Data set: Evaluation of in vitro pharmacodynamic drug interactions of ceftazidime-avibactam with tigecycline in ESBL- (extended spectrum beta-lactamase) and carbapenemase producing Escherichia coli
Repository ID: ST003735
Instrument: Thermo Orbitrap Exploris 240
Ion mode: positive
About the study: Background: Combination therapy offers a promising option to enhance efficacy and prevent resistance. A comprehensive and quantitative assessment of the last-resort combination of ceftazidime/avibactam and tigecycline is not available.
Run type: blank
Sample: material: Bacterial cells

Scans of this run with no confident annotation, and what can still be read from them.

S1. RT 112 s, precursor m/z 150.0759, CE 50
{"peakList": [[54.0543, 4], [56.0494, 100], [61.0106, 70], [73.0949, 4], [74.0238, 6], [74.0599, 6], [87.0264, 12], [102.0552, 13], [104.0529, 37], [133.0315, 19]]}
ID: Fragment formulas: 102.0552 C4H8NO2+, 74.0599 C3H8NO+, 74.0238 C2H4NO2+, 56.0494 C3H6N+. Likely formula C5H11NO4 ([M+H]+, ion C5H12NO4+). Much of the strong signal is not assigned to this ion. The spectrum may be mixed.

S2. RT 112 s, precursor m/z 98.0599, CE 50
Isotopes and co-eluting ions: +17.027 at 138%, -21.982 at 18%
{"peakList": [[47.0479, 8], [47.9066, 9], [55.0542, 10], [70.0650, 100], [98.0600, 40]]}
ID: Neutral losses: CO to 70.0650, HNCO to 55.0542. Assigned ions: 70.0650 C4H8N+, 55.0542 C4H7+. Likely formula C5H7NO ([M+H]+, ion C5H8NO+).
Structure candidates for C5H9NO2 [M+H-H2O]+, most likely first: 11% Proline, O=C(O)C1CCCN1; 89% none of these

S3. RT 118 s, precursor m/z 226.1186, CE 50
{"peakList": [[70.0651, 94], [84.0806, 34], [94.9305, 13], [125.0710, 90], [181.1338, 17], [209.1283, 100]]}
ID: Ion formula C10H16N3O3+; adduct and structure open. This ion alone may not settle the call. The spectrum may be mixed.

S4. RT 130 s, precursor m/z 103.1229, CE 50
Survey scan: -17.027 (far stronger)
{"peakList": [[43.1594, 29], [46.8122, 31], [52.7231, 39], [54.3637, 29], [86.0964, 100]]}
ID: Neutral losses: NH3 to 86.0964. Ion formula C5H15N2+; adduct and structure open. This scan alone may not settle the call.

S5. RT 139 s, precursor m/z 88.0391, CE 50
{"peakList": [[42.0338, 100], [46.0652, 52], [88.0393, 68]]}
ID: Neutral losses: CH2O2 to 42.0338. Likely formula C3H5NO2 ([M+H]+, ion C3H6NO2+). The spectrum may be mixed.
Structure candidates for C3H5NO2 [M+H]+, most likely first: 12% 2-Oxazolidinone, O=C1NCCO1; 12% Dehydroalanine, C=C(N)C(=O)O; 5% aziridine-2-carboxylic acid, O=C(O)C1CN1; 71% none of these

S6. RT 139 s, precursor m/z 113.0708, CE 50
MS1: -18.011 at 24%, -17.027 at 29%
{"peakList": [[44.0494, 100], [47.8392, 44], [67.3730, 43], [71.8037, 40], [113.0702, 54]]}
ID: Best ion formula, uncertain: C5H9N2O+. Possibly formed in the source.

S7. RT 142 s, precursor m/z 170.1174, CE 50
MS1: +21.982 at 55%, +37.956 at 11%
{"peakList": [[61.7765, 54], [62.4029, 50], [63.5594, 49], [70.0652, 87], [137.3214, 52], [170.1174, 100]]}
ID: Ion formula C9H16NO2+; adduct and structure open. This scan alone may not settle the call.

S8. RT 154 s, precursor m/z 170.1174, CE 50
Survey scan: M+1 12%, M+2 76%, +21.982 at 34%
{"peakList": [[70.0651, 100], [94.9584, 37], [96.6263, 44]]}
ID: Ion formula C9H16NO2+; adduct and structure open. This scan alone may not settle the call.
